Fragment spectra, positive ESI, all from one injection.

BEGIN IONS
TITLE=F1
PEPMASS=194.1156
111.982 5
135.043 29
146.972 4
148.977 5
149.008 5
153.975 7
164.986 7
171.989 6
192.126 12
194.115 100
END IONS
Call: Neutral losses: C3H9N to 135.043. Best ion formula, uncertain: C11H16NO2+. A better scan would help confirm this. Eluted at 1.6 min.

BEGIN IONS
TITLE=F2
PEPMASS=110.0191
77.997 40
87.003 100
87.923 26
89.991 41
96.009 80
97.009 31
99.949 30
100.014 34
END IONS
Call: Reads as magnesium adduct ion (MgC2H7O2Na+). A better scan would help confirm this. Eluted at 1.7 min.

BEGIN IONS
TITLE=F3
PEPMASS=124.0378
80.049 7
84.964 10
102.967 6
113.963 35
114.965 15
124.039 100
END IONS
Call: Reads as inorganic or metal-containing ion. A better scan would help confirm this. Eluted at 1.7 min.

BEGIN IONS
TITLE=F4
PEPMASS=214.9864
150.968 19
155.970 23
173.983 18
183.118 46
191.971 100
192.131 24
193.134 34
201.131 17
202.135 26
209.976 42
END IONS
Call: Reads as inorganic or metal-containing ion. A better scan would help confirm this. Eluted at 1.8 min.

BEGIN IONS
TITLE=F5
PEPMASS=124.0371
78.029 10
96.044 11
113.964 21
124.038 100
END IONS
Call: Reads as inorganic or metal-containing ion. A better scan would help confirm this. Eluted at 1.8 min.

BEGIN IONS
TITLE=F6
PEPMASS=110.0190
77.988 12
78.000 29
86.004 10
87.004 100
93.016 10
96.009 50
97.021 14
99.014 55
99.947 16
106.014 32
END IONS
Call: Reads as magnesium adduct ion (MgC2H7O2Na+). Eluted at 1.8 min.

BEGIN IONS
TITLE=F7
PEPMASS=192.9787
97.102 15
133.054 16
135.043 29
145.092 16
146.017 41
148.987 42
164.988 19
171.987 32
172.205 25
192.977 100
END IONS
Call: No confident match or formula. Eluted at 1.8 min.

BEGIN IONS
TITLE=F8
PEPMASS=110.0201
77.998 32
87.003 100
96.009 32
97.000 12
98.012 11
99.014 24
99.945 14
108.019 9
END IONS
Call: Reads as magnesium adduct ion (MgC2H7O2Na+). A better scan would help confirm this. Eluted at 1.8 min.

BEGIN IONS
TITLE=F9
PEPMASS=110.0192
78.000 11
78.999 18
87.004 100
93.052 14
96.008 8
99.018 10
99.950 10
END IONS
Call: Reads as magnesium adduct ion (MgC2H7O2Na+). A better scan would help confirm this. Eluted at 1.8 min.

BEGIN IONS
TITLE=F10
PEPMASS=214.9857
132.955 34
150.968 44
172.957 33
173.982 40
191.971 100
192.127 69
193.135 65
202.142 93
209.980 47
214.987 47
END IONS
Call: Reads as inorganic or metal-containing ion. A better scan would help confirm this. Eluted at 1.9 min.

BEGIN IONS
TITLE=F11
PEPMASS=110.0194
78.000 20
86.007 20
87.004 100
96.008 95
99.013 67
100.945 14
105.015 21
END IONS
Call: Reads as magnesium adduct ion (MgC2H7O2Na+). Eluted at 1.9 min.

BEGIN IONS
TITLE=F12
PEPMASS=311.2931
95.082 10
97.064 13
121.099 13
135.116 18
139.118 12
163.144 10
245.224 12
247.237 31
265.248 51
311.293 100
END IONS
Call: Composition C20H39O2+; not identified further. A better scan would help confirm this. Eluted at 1.9 min.

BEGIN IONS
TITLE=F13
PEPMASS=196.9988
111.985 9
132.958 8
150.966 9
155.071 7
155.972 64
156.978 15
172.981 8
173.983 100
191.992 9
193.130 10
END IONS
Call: Reads as inorganic or metal-containing ion. Eluted at 2.0 min.

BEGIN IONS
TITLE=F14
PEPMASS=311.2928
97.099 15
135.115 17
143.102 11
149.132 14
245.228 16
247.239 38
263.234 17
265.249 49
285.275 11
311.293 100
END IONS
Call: Neutral losses: C2H6O to 265.249. Fragment formulas: 263.234 C18H31O+, 247.239 C18H31+, 245.228 C18H29+, 135.115 C10H15+. Composition C20H39O2+; not identified further. Eluted at 2.0 min.

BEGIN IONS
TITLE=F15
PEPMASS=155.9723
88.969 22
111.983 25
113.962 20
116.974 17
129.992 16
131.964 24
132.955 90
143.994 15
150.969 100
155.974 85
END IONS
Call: Reads as inorganic or metal-containing ion. Eluted at 2.0 min.

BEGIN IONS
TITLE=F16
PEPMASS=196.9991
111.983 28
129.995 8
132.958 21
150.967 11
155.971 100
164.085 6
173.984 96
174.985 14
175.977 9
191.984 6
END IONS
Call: Reads as inorganic or metal-containing ion. Eluted at 2.0 min.

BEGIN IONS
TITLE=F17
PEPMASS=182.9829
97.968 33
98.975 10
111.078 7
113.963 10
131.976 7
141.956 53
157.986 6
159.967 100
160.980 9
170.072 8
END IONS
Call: Reads as inorganic or metal-containing ion. Eluted at 2.0 min.

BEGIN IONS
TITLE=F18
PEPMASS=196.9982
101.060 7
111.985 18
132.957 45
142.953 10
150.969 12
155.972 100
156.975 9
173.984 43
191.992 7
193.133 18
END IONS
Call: Reads as inorganic or metal-containing ion. Eluted at 2.0 min.

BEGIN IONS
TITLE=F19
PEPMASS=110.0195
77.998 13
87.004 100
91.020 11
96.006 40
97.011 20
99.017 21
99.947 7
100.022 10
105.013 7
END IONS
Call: Reads as magnesium adduct ion (MgC2H7O2Na+). A better scan would help confirm this. Eluted at 2.0 min.

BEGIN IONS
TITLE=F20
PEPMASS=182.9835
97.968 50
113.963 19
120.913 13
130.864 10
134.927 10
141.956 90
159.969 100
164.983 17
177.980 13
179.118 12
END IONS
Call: Reads as inorganic or metal-containing ion. Eluted at 2.0 min.

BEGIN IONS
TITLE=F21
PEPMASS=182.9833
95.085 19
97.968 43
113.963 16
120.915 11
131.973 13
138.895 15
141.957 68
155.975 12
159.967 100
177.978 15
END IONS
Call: Reads as inorganic or metal-containing ion. A better scan would help confirm this. Eluted at 2.0 min.

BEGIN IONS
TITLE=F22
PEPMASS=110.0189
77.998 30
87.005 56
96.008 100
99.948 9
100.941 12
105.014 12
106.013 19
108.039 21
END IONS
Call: Reads as magnesium adduct ion (MgC2H7O2Na+). A better scan would help confirm this. Eluted at 2.1 min.

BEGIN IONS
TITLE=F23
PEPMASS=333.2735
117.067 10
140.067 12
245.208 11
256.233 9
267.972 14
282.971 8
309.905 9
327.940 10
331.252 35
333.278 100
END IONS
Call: Best ion formula, uncertain: C20H38NaO2+. Another ion of the same compound would help confirm this. Eluted at 2.1 min.

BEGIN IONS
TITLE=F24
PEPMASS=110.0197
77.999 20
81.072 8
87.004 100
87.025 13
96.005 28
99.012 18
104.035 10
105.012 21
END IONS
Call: Reads as magnesium adduct ion (MgC2H7O2Na+). Eluted at 2.1 min.

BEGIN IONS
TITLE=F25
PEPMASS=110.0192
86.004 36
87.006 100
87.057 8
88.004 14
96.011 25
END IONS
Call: Reads as magnesium adduct ion (MgC2H7O2Na+). A better scan would help confirm this. Eluted at 2.1 min.

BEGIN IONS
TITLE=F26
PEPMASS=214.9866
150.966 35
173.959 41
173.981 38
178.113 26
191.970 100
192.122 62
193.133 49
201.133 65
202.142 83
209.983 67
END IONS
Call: Reads as inorganic or metal-containing ion. A better scan would help confirm this. Eluted at 2.1 min.

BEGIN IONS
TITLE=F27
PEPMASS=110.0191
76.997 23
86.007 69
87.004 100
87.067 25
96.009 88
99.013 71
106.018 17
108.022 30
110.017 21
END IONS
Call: Reads as magnesium adduct ion (MgC2H7O2Na+). A better scan would help confirm this. Eluted at 2.1 min.

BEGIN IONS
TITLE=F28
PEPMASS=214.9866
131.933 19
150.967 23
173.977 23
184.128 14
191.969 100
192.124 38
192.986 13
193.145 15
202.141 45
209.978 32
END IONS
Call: Reads as inorganic or metal-containing ion. A better scan would help confirm this. Eluted at 2.1 min.

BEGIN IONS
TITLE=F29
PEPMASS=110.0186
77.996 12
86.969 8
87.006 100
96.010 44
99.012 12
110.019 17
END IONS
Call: Reads as magnesium adduct ion (MgC2H7O2Na+). Eluted at 2.1 min.

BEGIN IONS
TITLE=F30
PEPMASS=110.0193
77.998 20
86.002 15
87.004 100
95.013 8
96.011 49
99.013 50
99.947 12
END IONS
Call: Reads as magnesium adduct ion (MgC2H7O2Na+). Eluted at 2.2 min.

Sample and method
MS platform: maXis
Sample: run type: blank
Title: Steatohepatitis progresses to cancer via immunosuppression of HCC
